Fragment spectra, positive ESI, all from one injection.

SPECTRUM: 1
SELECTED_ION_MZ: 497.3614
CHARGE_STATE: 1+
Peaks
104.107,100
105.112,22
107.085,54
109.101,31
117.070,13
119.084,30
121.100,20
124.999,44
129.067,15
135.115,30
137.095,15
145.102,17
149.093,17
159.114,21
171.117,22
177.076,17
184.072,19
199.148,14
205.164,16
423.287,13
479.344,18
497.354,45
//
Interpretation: Tentative composition C32H49O4+. This scan alone may not settle the call. It comes off at 12.7 min.
Fragment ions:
m/z 423.287 C28H39O3+ (loss of C4H10O)
m/z 199.148 C15H19+
m/z 171.117 C13H15+
m/z 145.102 C11H13+
m/z 137.095 C9H13O+
m/z 135.115 C10H15+
m/z 119.084 C9H11+
m/z 117.070 C9H9+
m/z 109.101 C8H13+
m/z 107.085 C8H11+

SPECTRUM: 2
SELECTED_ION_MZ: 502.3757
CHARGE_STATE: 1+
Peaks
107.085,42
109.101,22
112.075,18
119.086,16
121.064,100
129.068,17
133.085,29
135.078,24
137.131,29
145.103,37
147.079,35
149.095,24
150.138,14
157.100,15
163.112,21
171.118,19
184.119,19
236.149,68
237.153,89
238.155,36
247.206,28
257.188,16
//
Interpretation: Small ions: 119.086 C9H11+, 109.101 C8H13+, 107.085 C8H11+. No confident formula. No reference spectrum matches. It comes off at 12.8 min.

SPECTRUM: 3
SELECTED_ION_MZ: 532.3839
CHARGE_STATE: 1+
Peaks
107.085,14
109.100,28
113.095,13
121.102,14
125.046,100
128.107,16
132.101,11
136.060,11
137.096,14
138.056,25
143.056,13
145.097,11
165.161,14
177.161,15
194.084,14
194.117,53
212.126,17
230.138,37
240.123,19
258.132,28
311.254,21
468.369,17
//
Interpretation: Mass differences fit CH2O2 + H2O to 468.369. Small ions: 138.056 C7H8NO2+, 107.085 C8H11+. No confident formula. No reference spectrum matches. It comes off at 12.6 min.

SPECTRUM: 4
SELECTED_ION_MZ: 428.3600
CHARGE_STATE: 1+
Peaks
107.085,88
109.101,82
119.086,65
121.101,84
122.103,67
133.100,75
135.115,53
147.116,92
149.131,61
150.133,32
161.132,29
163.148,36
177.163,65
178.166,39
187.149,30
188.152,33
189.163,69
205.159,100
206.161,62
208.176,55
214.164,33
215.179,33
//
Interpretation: Small ions: 163.148 C12H19+, 161.132 C12H17+, 119.086 C9H11+, 109.101 C8H13+. No confident formula. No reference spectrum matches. It comes off at 12.8 min.

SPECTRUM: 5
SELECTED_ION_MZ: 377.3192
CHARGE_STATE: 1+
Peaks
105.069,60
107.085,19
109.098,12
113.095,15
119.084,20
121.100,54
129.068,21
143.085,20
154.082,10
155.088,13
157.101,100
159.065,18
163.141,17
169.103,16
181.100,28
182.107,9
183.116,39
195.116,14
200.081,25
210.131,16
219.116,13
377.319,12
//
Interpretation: Small ions: 157.101 C12H13+, 107.085 C8H11+, 105.069 C8H9+. No confident formula. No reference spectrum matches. It comes off at 12.6 min.

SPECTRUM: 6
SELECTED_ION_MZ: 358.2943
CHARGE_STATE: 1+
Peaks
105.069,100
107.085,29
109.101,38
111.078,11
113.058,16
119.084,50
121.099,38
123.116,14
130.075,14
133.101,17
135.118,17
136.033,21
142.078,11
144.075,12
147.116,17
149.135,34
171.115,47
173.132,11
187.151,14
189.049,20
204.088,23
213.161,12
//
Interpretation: Tentative composition C20H40NO4+. It comes off at 12.6 min.
Fragment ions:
m/z 173.132 C13H17+ (loss of C7H23NO4)
m/z 171.115 C13H15+ (loss of C7H25NO4)
m/z 147.116 C11H15+
m/z 123.116 C9H15+
m/z 119.084 C9H11+
m/z 113.058 C6H9O2+
m/z 109.101 C8H13+
m/z 107.085 C8H11+
m/z 105.069 C8H9+

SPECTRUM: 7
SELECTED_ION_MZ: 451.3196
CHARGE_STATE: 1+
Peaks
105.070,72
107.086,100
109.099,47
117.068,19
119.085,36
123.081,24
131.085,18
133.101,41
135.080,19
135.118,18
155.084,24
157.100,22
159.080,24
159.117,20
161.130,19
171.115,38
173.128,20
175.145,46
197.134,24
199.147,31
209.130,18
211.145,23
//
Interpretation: Tentative composition C30H43O3+. It comes off at 12.7 min.
Fragment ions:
m/z 199.147 C15H19+
m/z 171.115 C13H15+
m/z 159.117 C12H15+
m/z 159.080 C11H11O+
m/z 157.100 C12H13+
m/z 155.084 C12H11+
m/z 135.118 C10H15+
m/z 135.080 C9H11O+
m/z 131.085 C10H11+
m/z 123.081 C8H11O+
m/z 119.085 C9H11+
m/z 117.068 C9H9+
m/z 107.086 C8H11+
m/z 105.070 C8H9+

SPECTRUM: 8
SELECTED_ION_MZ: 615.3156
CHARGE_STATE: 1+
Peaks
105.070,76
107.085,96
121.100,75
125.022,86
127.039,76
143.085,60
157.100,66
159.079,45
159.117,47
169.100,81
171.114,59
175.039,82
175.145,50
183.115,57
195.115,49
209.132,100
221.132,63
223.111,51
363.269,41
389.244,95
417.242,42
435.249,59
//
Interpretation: Tentative composition C34H47O10+. It comes off at 12.8 min.
Fragment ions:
m/z 435.249 C28H35O4+ (loss of C6H12O6)
m/z 417.242 C28H33O3+ (loss of C6H14O7)
m/z 389.244 C27H33O2+
m/z 363.269 C26H35O+
m/z 223.111 C16H15O+
m/z 221.132 C17H17+
m/z 209.132 C16H17+
m/z 195.115 C15H15+
m/z 183.115 C14H15+
m/z 175.039 C10H7O3+
m/z 169.100 C13H13+
m/z 159.117 C12H15+
m/z 159.079 C11H11O+
m/z 157.100 C12H13+
m/z 143.085 C11H11+
m/z 127.039 C6H7O3+
m/z 125.022 C6H5O3+
m/z 107.085 C8H11+
m/z 105.070 C8H9+

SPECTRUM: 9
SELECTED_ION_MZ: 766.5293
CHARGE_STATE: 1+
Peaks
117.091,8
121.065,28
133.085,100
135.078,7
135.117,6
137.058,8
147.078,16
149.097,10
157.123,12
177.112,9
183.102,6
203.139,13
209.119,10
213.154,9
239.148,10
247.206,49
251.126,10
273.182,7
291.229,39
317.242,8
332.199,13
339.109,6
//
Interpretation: Tentatively CCCCCCCCCc1ccc(OCCOCCOCCOCCOCCOCCOCCOCCOCCOCCOCCOCCO)cc1 (C39H72O13, [M+NH4]+). It comes off at 12.7 min.
Structure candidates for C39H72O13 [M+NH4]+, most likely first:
CCCCCCCCCc1ccc(OCCOCCOCCOCCOCCOCCOCCOCCOCCOCCOCCOCCO)cc1: 0.66
not listed: 0.34
Fragment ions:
m/z 332.199 C23H26NO+
m/z 291.229 C19H31O2+
m/z 273.182 C18H25O2+
m/z 251.126 C14H19O4+
m/z 247.206 C17H27O+
m/z 239.148 C10H23O6+
m/z 183.102 C10H15O3+
m/z 177.112 C8H17O4+
m/z 157.123 C9H17O2+
m/z 137.058 C8H9O2+
m/z 135.117 C10H15+
m/z 121.065 C8H9O+
m/z 117.091 C6H13O2+

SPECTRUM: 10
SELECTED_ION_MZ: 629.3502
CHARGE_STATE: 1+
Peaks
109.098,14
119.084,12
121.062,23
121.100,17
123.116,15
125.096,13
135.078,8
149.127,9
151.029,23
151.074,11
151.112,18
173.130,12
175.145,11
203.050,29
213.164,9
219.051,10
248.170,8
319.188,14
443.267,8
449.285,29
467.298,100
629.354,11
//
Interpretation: C30H54NaO12+; most likely C30H54O12 as [M+Na]+. No structure assigned. Another ion of the same compound would help confirm this. It comes off at 12.6 min.
Fragment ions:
m/z 629.354 precursor
m/z 449.285 C24H42NaO6+ (loss of C6H12O6)
m/z 219.051 C8H11O7+
m/z 213.164 C16H21+
m/z 203.050 C6H12NaO6+
m/z 151.112 C10H15O+
m/z 135.078 C7H12NaO+
m/z 125.096 C8H13O+
m/z 123.116 C9H15+
m/z 121.062 C6H10NaO+
m/z 119.084 C9H11+

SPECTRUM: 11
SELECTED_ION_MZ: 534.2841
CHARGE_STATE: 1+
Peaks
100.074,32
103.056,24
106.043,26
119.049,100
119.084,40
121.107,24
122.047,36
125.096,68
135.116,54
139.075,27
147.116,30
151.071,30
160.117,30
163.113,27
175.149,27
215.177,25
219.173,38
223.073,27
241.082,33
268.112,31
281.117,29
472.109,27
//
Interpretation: No confident formula. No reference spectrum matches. It comes off at 12.6 min.

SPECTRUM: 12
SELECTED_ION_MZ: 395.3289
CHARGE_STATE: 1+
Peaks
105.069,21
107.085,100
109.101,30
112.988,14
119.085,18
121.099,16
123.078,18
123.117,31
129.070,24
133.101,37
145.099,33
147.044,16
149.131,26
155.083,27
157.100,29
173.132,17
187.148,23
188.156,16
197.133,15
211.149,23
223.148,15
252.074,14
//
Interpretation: Tentative composition C28H43O+. It comes off at 12.7 min.
Structure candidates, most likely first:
1alpha-hydroxyvitamin D2, C=C1C(=CC=C2CCCC3(C)C2CCC3C(C)C=CC(C)C(C)C)CC(O)CC1O as [M+H-H2O]+: 0.23
ergosta-5,7,22,24(28)-tetraen-3beta-ol, C=C(C=CC(C)C1CCC2C3=CC=C4CC(O)CCC4(C)C3CCC21C)C(C)C as [M+H]+: 0.08
C=C(C)C(C)C=CC(C)C1CCC2C3=CC=C4CC(O)CCC4(C)C3CCC21C as [M+H]+: 0.05
not listed: 0.64
Fragment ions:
m/z 223.148 C17H19+ (loss of C11H24O)
m/z 197.133 C15H17+ (loss of C13H26O)
m/z 187.148 C14H19+
m/z 173.132 C13H17+
m/z 157.100 C12H13+
m/z 149.131 C11H17+
m/z 129.070 C10H9+
m/z 123.117 C9H15+
m/z 119.085 C9H11+
m/z 109.101 C8H13+
m/z 107.085 C8H11+
m/z 105.069 C8H9+

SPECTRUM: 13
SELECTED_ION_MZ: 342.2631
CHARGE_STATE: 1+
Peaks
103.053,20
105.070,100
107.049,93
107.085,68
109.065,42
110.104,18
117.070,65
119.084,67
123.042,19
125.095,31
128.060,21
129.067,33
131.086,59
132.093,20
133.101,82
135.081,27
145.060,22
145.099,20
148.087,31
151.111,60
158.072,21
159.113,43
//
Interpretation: Tentative composition C19H36NO4+. It comes off at 12.8 min.
Fragment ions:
m/z 151.111 C10H15O+ (loss of C9H21NO3)
m/z 145.099 C11H13+ (loss of C8H23NO4)
m/z 135.081 C9H11O+
m/z 131.086 C10H11+
m/z 125.095 C8H13O+
m/z 123.042 C7H7O2+
m/z 119.084 C9H11+
m/z 117.070 C9H9+
m/z 109.065 C7H9O+
m/z 107.085 C8H11+
m/z 107.049 C7H7O+
m/z 105.070 C8H9+
m/z 103.053 C8H7+

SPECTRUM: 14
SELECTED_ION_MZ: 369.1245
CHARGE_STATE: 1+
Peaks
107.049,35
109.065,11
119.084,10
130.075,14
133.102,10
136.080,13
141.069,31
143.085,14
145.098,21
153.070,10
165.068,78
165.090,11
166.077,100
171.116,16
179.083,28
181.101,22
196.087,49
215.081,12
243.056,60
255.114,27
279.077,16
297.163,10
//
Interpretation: C21H22O4P+; most likely C21H21O4P as [M+H]+. No structure assigned. It comes off at 12.9 min.
Structure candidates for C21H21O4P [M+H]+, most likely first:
Cc1ccc(OP(=O)(Oc2cccc(C)c2)Oc2cccc(C)c2)cc1: 0.19
Tri-m-Tolyl Phosphate, Cc1cccc(OP(=O)(Oc2cccc(C)c2)Oc2cccc(C)c2)c1: 0.15
(3-methylphenyl) bis(4-methylphenyl) phosphate, Cc1ccc(OP(=O)(Oc2ccc(C)cc2)Oc2cccc(C)c2)cc1: 0.09
Tri-o-tolyl phosphate, Cc1ccccc1OP(=O)(Oc1ccccc1C)Oc1ccccc1C: 0.08
Tris(4-methylphenyl) phosphate, Cc1ccc(OP(=O)(Oc2ccc(C)cc2)Oc2ccc(C)cc2)cc1: 0.08
not listed: 0.41
Fragment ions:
m/z 215.081 C10H16O3P+ (loss of C11H6O)
m/z 181.101 C14H13+ (loss of C7H9O4P)
m/z 171.116 C13H15+ (loss of C8H7O4P)
m/z 165.068 C13H9+
m/z 153.070 C12H9+
m/z 143.085 C11H11+
m/z 141.069 C11H9+
m/z 119.084 C9H11+
m/z 109.065 C7H9O+
m/z 107.049 C7H7O+

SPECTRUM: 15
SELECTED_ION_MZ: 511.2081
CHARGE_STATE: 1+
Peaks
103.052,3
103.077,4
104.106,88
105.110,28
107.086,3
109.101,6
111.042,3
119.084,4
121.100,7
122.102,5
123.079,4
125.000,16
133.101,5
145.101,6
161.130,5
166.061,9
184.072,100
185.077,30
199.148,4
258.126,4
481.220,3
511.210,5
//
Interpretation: Small ions: 145.101 C11H13+, 109.101 C8H13+, 104.106 C5H14NO+. Commonly read as 104.106 (choline), though other structures fit. No confident formula. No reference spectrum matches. It comes off at 12.6 min.

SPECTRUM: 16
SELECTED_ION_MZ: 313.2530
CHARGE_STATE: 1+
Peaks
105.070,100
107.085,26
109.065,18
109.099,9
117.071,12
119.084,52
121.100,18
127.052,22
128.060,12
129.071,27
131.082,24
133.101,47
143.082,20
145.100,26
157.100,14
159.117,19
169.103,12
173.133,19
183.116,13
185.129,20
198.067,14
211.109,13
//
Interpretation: Tentative composition C22H33O+. It comes off at 12.9 min.
Structure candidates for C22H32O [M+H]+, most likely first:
CC=CC=C(C)C=CC=C(C)C=CC1=C(C)CC(O)CC1(C)C: 0.06
C#CC1(O)CCC2C3CC=C4CC(C)CCC4(C)C3CCC21C: 0.04
not listed: 0.90
Fragment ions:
m/z 183.116 C14H15+ (loss of C8H18O)
m/z 173.133 C13H17+ (loss of C9H16O)
m/z 159.117 C12H15+ (loss of C10H18O)
m/z 157.100 C12H13+ (loss of C10H20O)
m/z 145.100 C11H13+ (loss of C11H20O)
m/z 127.052 C10H7+ (loss of C12H26O)
m/z 119.084 C9H11+ (loss of C13H22O)
m/z 109.065 C7H9O+
m/z 107.085 C8H11+
m/z 105.070 C8H9+

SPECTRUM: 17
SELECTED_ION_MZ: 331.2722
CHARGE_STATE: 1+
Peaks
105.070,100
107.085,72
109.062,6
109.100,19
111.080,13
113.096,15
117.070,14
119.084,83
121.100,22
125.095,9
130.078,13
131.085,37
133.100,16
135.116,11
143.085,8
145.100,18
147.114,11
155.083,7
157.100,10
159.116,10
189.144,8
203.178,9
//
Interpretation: Small ions: 117.070 C9H9+, 105.070 C8H9+. Tentative formulas, best first: C21H35N2O+, score 0.17. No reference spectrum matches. It comes off at 12.9 min.

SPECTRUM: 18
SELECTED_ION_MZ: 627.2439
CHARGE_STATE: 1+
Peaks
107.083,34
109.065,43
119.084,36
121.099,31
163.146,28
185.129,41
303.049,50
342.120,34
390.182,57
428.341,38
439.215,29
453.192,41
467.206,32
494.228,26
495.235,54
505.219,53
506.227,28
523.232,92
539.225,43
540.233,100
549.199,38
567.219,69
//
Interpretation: Mass differences fit C2H4O2 to 567.219, C6H6 to 549.199. Tentative formulas, best first: C31H40NaO12+, score 0.08. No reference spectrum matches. It comes off at 12.7 min.

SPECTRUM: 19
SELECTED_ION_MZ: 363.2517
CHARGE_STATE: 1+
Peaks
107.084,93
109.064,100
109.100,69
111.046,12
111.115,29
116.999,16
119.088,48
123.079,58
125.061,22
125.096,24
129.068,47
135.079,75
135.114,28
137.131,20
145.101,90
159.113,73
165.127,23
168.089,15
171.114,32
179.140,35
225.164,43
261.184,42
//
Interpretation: Tentative composition C22H35O4+. It comes off at 12.6 min.
Structure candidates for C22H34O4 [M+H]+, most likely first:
1,10-bis(2-oxocyclohexyl)decane-1,10-dione, O=C(CCCCCCCCC(=O)C1CCCCC1=O)C1CCCCC1=O: 0.07
11-acetoxy-4-deoxyasbestinin D, CC(=O)OC1C(C)CC2C(C)COC3(C)CCC=C(C)CC4OC3C2C41: 0.04
not listed: 0.89
Fragment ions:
m/z 261.184 C17H25O2+ (loss of C5H10O2)
m/z 165.127 C11H17O+ (loss of C11H18O3)
m/z 145.101 C11H13+
m/z 137.131 C10H17+
m/z 135.079 C9H11O+
m/z 129.068 C10H9+
m/z 125.096 C8H13O+
m/z 123.079 C8H11O+
m/z 109.100 C8H13+
m/z 109.064 C7H9O+
m/z 107.084 C8H11+

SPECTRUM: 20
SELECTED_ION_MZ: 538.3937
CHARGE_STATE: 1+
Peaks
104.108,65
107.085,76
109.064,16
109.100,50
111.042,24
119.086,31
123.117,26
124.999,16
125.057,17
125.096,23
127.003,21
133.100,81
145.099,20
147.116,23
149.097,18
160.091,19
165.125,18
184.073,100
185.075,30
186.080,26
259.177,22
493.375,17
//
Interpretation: Small ions: 123.117 C9H15+, 119.086 C9H11+, 107.085 C8H11+. No confident formula. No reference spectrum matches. It comes off at 12.8 min.

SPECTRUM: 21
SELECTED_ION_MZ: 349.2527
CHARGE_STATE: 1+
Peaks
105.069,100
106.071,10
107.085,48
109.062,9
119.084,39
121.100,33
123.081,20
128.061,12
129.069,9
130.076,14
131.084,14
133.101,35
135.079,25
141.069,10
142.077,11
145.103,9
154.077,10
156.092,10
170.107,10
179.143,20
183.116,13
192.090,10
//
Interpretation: Tentative formulas, best first: C25H33O+, score 0.84. Assuming C25H33O+: peaks explained: 183.116 C14H15+, 179.143 C12H19O+, 141.069 C11H9+, 135.079 C9H11O+, 131.084 C10H11+, 129.069 C10H9+, 123.081 C8H11O+, 119.084 C9H11+, 107.085 C8H11+, 105.069 C8H9+. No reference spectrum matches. It comes off at 12.6 min.

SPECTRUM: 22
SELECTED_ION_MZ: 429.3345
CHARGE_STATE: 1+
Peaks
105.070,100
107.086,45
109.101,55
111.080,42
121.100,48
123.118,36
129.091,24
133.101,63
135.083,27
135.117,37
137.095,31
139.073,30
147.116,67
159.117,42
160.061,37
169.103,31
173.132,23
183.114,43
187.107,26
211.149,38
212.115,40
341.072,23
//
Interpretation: Tentative composition C28H45O3+. It comes off at 12.9 min.
Fragment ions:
m/z 173.132 C13H17+
m/z 159.117 C12H15+
m/z 147.116 C11H15+
m/z 137.095 C9H13O+
m/z 135.117 C10H15+
m/z 129.091 C7H13O2+
m/z 123.118 C9H15+
m/z 111.080 C7H11O+
m/z 109.101 C8H13+
m/z 107.086 C8H11+
m/z 105.070 C8H9+

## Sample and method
Sample origin: Oldenlandia diffusa
Instrument: 6545 Q-TOF LC/MS
Preparation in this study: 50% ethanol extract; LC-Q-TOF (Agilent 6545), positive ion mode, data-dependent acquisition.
Material: herbal medicine (traditional Chinese medicine) extract
Extract: 50% ethanol
Project: TCM BHSSC 50% EtOH extract Positive ion data
Tags: TCM, 50% EtOH extract
